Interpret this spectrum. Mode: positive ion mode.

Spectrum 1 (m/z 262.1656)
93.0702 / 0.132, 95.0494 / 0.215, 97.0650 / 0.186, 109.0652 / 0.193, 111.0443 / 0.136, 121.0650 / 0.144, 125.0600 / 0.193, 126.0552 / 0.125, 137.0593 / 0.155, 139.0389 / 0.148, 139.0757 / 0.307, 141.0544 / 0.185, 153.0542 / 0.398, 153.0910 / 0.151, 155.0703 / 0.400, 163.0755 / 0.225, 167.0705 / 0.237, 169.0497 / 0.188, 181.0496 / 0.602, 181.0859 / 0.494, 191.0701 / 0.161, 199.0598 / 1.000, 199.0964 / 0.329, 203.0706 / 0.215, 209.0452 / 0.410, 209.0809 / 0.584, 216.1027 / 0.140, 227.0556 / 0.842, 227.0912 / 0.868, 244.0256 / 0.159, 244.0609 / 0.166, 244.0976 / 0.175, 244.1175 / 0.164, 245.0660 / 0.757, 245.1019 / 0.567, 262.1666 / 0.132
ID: Best ion formula, uncertain: C12H24NO5+. A better scan would help confirm this. Some main peaks are unassigned, so the spectrum may be mixed. RT 140 s.

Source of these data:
Organism listed for the study: Cyanobacteria
Acquired on: Q Exactive
Study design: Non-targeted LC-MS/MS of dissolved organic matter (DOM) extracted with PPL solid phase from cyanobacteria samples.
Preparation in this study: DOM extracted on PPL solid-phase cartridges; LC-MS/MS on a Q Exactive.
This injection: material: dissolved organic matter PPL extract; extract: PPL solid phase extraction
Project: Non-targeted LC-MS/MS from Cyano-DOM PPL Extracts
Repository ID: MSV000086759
